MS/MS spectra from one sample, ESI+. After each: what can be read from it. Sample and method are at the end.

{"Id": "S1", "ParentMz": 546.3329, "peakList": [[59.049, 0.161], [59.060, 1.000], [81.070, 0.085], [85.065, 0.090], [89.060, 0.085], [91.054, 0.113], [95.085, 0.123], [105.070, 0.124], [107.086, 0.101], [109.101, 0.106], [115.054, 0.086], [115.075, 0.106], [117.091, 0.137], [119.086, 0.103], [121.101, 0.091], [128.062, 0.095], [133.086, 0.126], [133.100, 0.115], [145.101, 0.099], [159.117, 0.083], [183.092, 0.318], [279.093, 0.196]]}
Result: Low-mass fragments fit 159.117 C12H15+, 145.101 C11H13+, 121.101 C9H13+, 119.086 C9H11+, 117.091 C6H13O2+, 115.075 C6H11O2+, 115.054 C9H7+, 109.101 C8H13+, 107.086 C8H11+, 105.070 C8H9+, 95.085 C7H11+, 91.054 C7H7+, 89.060 C4H9O2+, 85.065 C5H9O+, 81.070 C6H9+, 59.060 C2H7N2+, 59.049 C3H7O+. It comes off at 11.8 min.

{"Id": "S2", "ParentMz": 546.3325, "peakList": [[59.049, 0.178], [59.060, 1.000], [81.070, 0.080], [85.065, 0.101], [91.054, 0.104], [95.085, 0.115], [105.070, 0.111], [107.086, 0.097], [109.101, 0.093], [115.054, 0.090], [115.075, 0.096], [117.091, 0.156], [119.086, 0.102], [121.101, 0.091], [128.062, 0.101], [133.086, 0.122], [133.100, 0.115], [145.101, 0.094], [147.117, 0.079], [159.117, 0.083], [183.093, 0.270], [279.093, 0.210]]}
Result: Low-mass fragments fit 159.117 C12H15+, 147.117 C11H15+, 145.101 C11H13+, 121.101 C9H13+, 119.086 C9H11+, 117.091 C6H13O2+, 115.075 C6H11O2+, 115.054 C9H7+, 109.101 C8H13+, 107.086 C8H11+, 105.070 C8H9+, 95.085 C7H11+, 91.054 C7H7+, 85.065 C5H9O+, 81.070 C6H9+, 59.060 C2H7N2+, 59.049 C3H7O+. It comes off at 11.8 min.

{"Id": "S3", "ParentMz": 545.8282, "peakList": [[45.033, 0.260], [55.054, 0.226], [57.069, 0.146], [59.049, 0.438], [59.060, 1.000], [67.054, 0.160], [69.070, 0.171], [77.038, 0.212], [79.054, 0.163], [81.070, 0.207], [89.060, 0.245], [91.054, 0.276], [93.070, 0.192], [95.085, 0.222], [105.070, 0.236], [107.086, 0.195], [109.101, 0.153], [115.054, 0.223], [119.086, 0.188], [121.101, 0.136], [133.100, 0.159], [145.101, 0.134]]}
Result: Low-mass fragments fit 145.101 C11H13+, 121.101 C9H13+, 119.086 C9H11+, 115.054 C9H7+, 109.101 C8H13+, 107.086 C8H11+, 105.070 C8H9+, 95.085 C7H11+, 93.070 C7H9+, 91.054 C7H7+, 89.060 C4H9O2+, 81.070 C6H9+, 79.054 C6H7+, 77.038 C6H5+, 69.070 C5H9+, 67.054 C5H7+, 59.060 C2H7N2+, 59.049 C3H7O+, 57.069 C4H9+, 55.054 C4H7+, 45.033 C2H5O+. Possible markers: 91.054 (benzyl or tropylium), 89.060 (polyethylene glycol unit). It comes off at 11.8 min.

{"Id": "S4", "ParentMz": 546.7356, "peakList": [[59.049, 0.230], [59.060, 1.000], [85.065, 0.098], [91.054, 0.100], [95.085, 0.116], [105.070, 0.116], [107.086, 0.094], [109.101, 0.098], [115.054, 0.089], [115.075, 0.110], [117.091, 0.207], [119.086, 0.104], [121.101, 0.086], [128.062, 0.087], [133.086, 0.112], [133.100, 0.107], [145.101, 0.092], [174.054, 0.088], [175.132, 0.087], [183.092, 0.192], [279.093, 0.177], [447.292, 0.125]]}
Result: Low-mass fragments fit 145.101 C11H13+, 121.101 C9H13+, 119.086 C9H11+, 117.091 C6H13O2+, 115.075 C6H11O2+, 115.054 C9H7+, 109.101 C8H13+, 107.086 C8H11+, 105.070 C8H9+, 95.085 C7H11+, 91.054 C7H7+, 85.065 C5H9O+, 59.060 C2H7N2+, 59.049 C3H7O+. It comes off at 11.8 min.

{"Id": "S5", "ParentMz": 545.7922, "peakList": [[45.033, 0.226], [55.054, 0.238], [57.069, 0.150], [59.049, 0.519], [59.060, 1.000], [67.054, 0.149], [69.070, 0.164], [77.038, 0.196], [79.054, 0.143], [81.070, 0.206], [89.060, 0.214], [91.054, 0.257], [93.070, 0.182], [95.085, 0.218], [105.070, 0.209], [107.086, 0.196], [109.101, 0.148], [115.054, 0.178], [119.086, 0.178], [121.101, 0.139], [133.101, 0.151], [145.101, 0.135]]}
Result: Low-mass fragments fit 145.101 C11H13+, 121.101 C9H13+, 119.086 C9H11+, 115.054 C9H7+, 109.101 C8H13+, 107.086 C8H11+, 105.070 C8H9+, 95.085 C7H11+, 93.070 C7H9+, 91.054 C7H7+, 89.060 C4H9O2+, 81.070 C6H9+, 79.054 C6H7+, 77.038 C6H5+, 69.070 C5H9+, 67.054 C5H7+, 59.060 C2H7N2+, 59.049 C3H7O+, 55.054 C4H7+, 45.033 C2H5O+. Possible markers: 91.054 (benzyl or tropylium), 89.060 (polyethylene glycol unit). It comes off at 11.8 min.

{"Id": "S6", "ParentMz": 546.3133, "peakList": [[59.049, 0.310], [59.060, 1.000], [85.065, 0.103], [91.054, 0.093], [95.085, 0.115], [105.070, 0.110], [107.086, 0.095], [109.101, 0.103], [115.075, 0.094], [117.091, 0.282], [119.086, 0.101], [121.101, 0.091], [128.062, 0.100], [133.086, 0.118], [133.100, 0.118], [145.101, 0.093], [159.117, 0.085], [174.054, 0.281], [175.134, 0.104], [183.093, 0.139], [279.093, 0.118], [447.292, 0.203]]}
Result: Low-mass fragments fit 159.117 C12H15+, 145.101 C11H13+, 121.101 C9H13+, 119.086 C9H11+, 117.091 C6H13O2+, 115.075 C6H11O2+, 109.101 C8H13+, 107.086 C8H11+, 105.070 C8H9+, 95.085 C7H11+, 91.054 C7H7+, 85.065 C5H9O+, 59.060 C2H7N2+, 59.049 C3H7O+. It comes off at 11.8 min.

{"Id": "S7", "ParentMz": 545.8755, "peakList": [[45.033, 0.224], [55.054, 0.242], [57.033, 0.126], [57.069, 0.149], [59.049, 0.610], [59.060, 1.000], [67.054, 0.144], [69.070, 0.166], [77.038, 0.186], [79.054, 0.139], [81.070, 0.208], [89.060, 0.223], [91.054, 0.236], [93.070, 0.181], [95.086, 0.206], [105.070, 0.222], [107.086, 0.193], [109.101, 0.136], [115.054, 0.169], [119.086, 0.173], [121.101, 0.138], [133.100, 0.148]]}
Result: Low-mass fragments fit 121.101 C9H13+, 119.086 C9H11+, 115.054 C9H7+, 109.101 C8H13+, 107.086 C8H11+, 105.070 C8H9+, 95.086 C7H11+, 93.070 C7H9+, 91.054 C7H7+, 89.060 C4H9O2+, 81.070 C6H9+, 79.054 C6H7+, 77.038 C6H5+, 69.070 C5H9+, 67.054 C5H7+, 59.060 C2H7N2+, 59.049 C3H7O+, 57.069 C4H9+, 57.033 C3H5O+, 55.054 C4H7+, 45.033 C2H5O+. Possible markers: 91.054 (benzyl or tropylium), 89.060 (polyethylene glycol unit). It comes off at 11.8 min.

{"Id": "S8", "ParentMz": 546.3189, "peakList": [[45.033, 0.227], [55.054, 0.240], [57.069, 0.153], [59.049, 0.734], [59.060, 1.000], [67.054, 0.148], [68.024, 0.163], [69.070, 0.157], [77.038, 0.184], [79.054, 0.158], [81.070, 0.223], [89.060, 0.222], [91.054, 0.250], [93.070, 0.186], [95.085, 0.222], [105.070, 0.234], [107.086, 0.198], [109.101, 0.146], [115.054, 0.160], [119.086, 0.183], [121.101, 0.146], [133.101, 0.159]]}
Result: Low-mass fragments fit 121.101 C9H13+, 119.086 C9H11+, 115.054 C9H7+, 109.101 C8H13+, 107.086 C8H11+, 105.070 C8H9+, 95.085 C7H11+, 93.070 C7H9+, 91.054 C7H7+, 89.060 C4H9O2+, 81.070 C6H9+, 79.054 C6H7+, 77.038 C6H5+, 69.070 C5H9+, 68.024 C2H2N3+, 67.054 C5H7+, 59.060 C2H7N2+, 59.049 C3H7O+, 57.069 C4H9+, 55.054 C4H7+, 45.033 C2H5O+. Possible markers: 91.054 (benzyl or tropylium), 89.060 (polyethylene glycol unit). It comes off at 11.9 min.

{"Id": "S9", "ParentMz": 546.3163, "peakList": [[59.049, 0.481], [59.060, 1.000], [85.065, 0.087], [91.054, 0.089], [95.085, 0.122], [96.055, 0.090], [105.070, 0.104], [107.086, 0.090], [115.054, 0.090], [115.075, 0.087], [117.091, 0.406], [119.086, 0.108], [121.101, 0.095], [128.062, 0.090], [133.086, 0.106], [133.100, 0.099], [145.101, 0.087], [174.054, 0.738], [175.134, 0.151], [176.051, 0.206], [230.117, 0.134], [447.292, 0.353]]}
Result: Low-mass fragments fit 145.101 C11H13+, 121.101 C9H13+, 119.086 C9H11+, 117.091 C6H13O2+, 115.075 C6H11O2+, 115.054 C9H7+, 107.086 C8H11+, 105.070 C8H9+, 96.055 C4H6N3+, 95.085 C7H11+, 91.054 C7H7+, 85.065 C5H9O+, 59.060 C2H7N2+, 59.049 C3H7O+. It comes off at 11.9 min.

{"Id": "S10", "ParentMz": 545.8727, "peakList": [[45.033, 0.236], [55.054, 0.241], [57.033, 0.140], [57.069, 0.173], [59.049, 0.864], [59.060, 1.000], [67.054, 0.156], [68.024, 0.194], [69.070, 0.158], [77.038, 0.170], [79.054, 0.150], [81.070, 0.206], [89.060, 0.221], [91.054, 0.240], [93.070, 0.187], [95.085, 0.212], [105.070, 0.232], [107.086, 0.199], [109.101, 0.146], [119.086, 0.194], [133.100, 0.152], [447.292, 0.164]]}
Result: Low-mass fragments fit 119.086 C9H11+, 109.101 C8H13+, 107.086 C8H11+, 105.070 C8H9+, 95.085 C7H11+, 93.070 C7H9+, 91.054 C7H7+, 89.060 C4H9O2+, 81.070 C6H9+, 79.054 C6H7+, 77.038 C6H5+, 69.070 C5H9+, 68.024 C2H2N3+, 67.054 C5H7+, 59.060 C2H7N2+, 59.049 C3H7O+, 57.069 C4H9+, 55.054 C4H7+, 45.033 C2H5O+. Possible markers: 91.054 (benzyl or tropylium), 89.060 (polyethylene glycol unit). It comes off at 11.9 min.

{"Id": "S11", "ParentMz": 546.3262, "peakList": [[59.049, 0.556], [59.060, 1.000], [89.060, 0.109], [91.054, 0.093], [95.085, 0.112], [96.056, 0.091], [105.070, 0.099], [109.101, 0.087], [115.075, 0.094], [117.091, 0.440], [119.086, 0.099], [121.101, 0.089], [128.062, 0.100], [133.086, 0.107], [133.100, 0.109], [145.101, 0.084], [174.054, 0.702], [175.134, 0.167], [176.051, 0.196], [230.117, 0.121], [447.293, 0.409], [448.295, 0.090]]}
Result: Low-mass fragments fit 145.101 C11H13+, 121.101 C9H13+, 119.086 C9H11+, 117.091 C6H13O2+, 115.075 C6H11O2+, 109.101 C8H13+, 105.070 C8H9+, 96.056 C4H6N3+, 95.085 C7H11+, 91.054 C7H7+, 89.060 C4H9O2+, 59.060 C2H7N2+, 59.049 C3H7O+. It comes off at 11.9 min.

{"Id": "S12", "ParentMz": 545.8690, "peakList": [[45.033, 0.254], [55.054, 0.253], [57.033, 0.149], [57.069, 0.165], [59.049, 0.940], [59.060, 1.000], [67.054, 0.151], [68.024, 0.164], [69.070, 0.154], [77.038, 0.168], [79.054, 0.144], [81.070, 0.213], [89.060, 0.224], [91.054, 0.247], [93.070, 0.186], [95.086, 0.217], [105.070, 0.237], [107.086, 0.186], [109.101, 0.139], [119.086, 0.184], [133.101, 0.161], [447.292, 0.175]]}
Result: Low-mass fragments fit 119.086 C9H11+, 109.101 C8H13+, 107.086 C8H11+, 105.070 C8H9+, 95.086 C7H11+, 93.070 C7H9+, 91.054 C7H7+, 89.060 C4H9O2+, 81.070 C6H9+, 79.054 C6H7+, 77.038 C6H5+, 69.070 C5H9+, 68.024 C2H2N3+, 67.054 C5H7+, 59.060 C2H7N2+, 59.049 C3H7O+, 57.033 C3H5O+, 55.054 C4H7+, 45.033 C2H5O+. Possible markers: 91.054 (benzyl or tropylium), 89.060 (polyethylene glycol unit). It comes off at 11.9 min.

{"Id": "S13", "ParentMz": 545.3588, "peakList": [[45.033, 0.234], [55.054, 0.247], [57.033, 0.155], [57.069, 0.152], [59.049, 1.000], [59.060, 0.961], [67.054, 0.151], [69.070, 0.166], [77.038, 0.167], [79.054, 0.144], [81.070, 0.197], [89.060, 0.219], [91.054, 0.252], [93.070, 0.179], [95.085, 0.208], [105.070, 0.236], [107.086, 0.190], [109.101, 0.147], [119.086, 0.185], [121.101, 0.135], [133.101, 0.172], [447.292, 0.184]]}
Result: Low-mass fragments fit 121.101 C9H13+, 119.086 C9H11+, 109.101 C8H13+, 107.086 C8H11+, 105.070 C8H9+, 95.085 C7H11+, 93.070 C7H9+, 91.054 C7H7+, 89.060 C4H9O2+, 81.070 C6H9+, 79.054 C6H7+, 77.038 C6H5+, 69.070 C5H9+, 67.054 C5H7+, 59.060 C2H7N2+, 59.049 C3H7O+, 57.069 C4H9+, 57.033 C3H5O+, 55.054 C4H7+, 45.033 C2H5O+. Possible markers: 91.054 (benzyl or tropylium), 89.060 (polyethylene glycol unit). It comes off at 11.9 min.

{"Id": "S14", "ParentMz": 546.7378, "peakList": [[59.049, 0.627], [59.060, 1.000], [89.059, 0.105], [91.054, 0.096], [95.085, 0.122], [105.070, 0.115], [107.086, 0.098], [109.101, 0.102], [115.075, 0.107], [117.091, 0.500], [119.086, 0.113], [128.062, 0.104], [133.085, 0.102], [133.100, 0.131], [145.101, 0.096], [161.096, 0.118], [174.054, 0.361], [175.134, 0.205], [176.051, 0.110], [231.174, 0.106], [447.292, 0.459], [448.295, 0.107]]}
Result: Low-mass fragments fit 161.096 C11H13O+, 145.101 C11H13+, 119.086 C9H11+, 117.091 C6H13O2+, 115.075 C6H11O2+, 109.101 C8H13+, 107.086 C8H11+, 105.070 C8H9+, 95.085 C7H11+, 91.054 C7H7+, 89.059 C4H9O2+, 59.060 C2H7N2+, 59.049 C3H7O+. It comes off at 11.9 min.

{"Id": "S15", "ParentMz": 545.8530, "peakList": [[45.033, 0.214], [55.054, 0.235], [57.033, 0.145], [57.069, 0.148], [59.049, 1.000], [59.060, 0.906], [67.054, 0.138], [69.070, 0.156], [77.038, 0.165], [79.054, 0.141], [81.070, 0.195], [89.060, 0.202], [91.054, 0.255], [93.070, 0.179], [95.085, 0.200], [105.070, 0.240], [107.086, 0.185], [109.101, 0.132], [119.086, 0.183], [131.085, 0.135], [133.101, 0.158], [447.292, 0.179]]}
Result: Low-mass fragments fit 119.086 C9H11+, 109.101 C8H13+, 107.086 C8H11+, 105.070 C8H9+, 95.085 C7H11+, 93.070 C7H9+, 91.054 C7H7+, 89.060 C4H9O2+, 81.070 C6H9+, 79.054 C6H7+, 77.038 C6H5+, 69.070 C5H9+, 67.054 C5H7+, 59.049 C3H7O+, 55.054 C4H7+, 45.033 C2H5O+. Possible markers: 91.054 (benzyl or tropylium), 89.060 (polyethylene glycol unit). It comes off at 11.9 min.

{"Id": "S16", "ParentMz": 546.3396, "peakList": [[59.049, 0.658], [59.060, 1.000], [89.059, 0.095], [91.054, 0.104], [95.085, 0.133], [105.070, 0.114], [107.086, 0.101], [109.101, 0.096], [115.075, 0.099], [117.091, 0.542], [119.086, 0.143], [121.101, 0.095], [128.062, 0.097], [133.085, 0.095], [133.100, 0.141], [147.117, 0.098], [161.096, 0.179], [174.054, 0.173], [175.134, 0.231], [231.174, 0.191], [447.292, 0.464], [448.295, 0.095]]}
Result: Low-mass fragments fit 147.117 C11H15+, 121.101 C9H13+, 119.086 C9H11+, 117.091 C6H13O2+, 115.075 C6H11O2+, 109.101 C8H13+, 107.086 C8H11+, 105.070 C8H9+, 95.085 C7H11+, 91.054 C7H7+, 89.059 C4H9O2+, 59.060 C2H7N2+, 59.049 C3H7O+. It comes off at 11.9 min.

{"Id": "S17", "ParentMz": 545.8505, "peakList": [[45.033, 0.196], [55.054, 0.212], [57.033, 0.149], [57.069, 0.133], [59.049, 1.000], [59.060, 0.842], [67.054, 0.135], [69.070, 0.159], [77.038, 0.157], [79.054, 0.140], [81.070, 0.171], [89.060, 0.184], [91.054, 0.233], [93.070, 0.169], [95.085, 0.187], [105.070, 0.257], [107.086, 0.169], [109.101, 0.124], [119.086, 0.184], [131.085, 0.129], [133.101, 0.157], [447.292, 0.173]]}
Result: Low-mass fragments fit 119.086 C9H11+, 109.101 C8H13+, 107.086 C8H11+, 105.070 C8H9+, 95.085 C7H11+, 93.070 C7H9+, 91.054 C7H7+, 89.060 C4H9O2+, 81.070 C6H9+, 79.054 C6H7+, 77.038 C6H5+, 69.070 C5H9+, 67.054 C5H7+, 59.049 C3H7O+, 57.033 C3H5O+, 55.054 C4H7+, 45.033 C2H5O+. Possible markers: 91.054 (benzyl or tropylium), 89.060 (polyethylene glycol unit). It comes off at 11.9 min.

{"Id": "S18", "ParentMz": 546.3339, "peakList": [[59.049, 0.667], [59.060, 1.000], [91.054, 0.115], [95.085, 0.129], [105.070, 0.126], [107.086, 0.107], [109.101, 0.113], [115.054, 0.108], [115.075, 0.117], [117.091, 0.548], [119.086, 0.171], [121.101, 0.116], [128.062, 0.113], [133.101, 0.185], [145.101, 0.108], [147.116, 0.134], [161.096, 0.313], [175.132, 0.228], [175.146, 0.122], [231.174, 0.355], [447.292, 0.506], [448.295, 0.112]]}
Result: Low-mass fragments fit 145.101 C11H13+, 121.101 C9H13+, 119.086 C9H11+, 117.091 C6H13O2+, 115.075 C6H11O2+, 115.054 C9H7+, 109.101 C8H13+, 107.086 C8H11+, 105.070 C8H9+, 95.085 C7H11+, 91.054 C7H7+, 59.060 C2H7N2+, 59.049 C3H7O+. It comes off at 11.9 min.

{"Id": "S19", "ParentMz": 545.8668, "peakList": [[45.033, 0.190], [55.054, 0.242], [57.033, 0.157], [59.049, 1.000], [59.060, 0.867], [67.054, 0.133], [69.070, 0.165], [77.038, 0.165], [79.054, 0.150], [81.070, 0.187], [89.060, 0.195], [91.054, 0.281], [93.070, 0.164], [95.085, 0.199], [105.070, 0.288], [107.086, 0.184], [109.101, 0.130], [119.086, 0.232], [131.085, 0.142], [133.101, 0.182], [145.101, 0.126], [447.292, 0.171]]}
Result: Low-mass fragments fit 145.101 C11H13+, 119.086 C9H11+, 109.101 C8H13+, 107.086 C8H11+, 105.070 C8H9+, 95.085 C7H11+, 93.070 C7H9+, 91.054 C7H7+, 89.060 C4H9O2+, 81.070 C6H9+, 79.054 C6H7+, 77.038 C6H5+, 69.070 C5H9+, 67.054 C5H7+, 59.049 C3H7O+, 57.033 C3H5O+, 55.054 C4H7+, 45.033 C2H5O+. Possible markers: 91.054 (benzyl or tropylium), 89.060 (polyethylene glycol unit). It comes off at 11.9 min.

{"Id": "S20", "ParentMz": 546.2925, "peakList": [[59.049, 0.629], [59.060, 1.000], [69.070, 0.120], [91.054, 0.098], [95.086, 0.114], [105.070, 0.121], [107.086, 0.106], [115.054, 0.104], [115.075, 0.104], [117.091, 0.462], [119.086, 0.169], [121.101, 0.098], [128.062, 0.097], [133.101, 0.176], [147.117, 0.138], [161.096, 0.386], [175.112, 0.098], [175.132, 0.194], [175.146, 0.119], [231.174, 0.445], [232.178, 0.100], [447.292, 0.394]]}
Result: Best ion formula, uncertain: C27H40N5O7+. This spectrum alone may not be enough to confirm it. It comes off at 11.9 min.
Assigned peaks: 231.174: C16H23O+ | 175.132: C9H19O3+ | 175.112: C12H15O+ | 161.096: C11H13O+ | 147.117: C11H15+ | 121.101: C9H13+ | 119.086: C9H11+ | 117.091: C6H13O2+ | 115.075: C6H11O2+ | 115.054: C9H7+ | 107.086: C8H11+ | 105.070: C8H9+ | 95.086: C7H11+ | 91.054: C7H7+ | 69.070: C5H9+ | 59.060: C2H7N2+ | 59.049: C3H7O+

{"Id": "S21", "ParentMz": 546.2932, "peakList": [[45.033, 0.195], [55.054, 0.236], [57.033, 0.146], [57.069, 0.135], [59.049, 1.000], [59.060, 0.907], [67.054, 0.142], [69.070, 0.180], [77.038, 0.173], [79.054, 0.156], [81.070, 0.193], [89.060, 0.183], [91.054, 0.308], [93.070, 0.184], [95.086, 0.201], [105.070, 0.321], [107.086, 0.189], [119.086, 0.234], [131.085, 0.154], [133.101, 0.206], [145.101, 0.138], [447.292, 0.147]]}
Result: Best ion formula, uncertain: C23H48NO11S+. This spectrum alone may not be enough to confirm it. It comes off at 11.9 min.
Assigned peaks: 145.101: C11H13+ | 131.085: C10H11+ | 119.086: C9H11+ | 107.086: C8H11+ | 105.070: C8H9+ | 95.086: C7H11+ | 93.070: C7H9+ | 91.054: C7H7+ | 89.060: C4H9O2+ | 81.070: C6H9+ | 79.054: C6H7+ | 77.038: C6H5+ | 69.070: C5H9+ | 67.054: C5H7+ | 59.049: C3H7O+ | 57.069: C4H9+ | 57.033: C3H5O+ | 55.054: C4H7+ | 45.033: C2H5O+

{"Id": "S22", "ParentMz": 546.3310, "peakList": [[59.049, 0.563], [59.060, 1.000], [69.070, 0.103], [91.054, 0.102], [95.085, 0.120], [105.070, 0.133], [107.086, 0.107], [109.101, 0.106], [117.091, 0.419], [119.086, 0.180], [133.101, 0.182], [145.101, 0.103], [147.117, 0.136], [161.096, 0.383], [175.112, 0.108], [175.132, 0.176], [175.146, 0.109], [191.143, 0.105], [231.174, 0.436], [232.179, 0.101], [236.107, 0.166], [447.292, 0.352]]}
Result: Low-mass fragments fit 147.117 C11H15+, 145.101 C11H13+, 119.086 C9H11+, 117.091 C6H13O2+, 109.101 C8H13+, 107.086 C8H11+, 105.070 C8H9+, 95.085 C7H11+, 91.054 C7H7+, 69.070 C5H9+, 59.060 C2H7N2+, 59.049 C3H7O+. It comes off at 12.0 min.

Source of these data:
Organism listed for the study: Water
Study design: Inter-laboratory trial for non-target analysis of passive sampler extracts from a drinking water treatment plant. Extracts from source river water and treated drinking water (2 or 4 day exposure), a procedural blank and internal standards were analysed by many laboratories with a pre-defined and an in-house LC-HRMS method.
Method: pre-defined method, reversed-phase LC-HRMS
Material: river water passive sampler extract
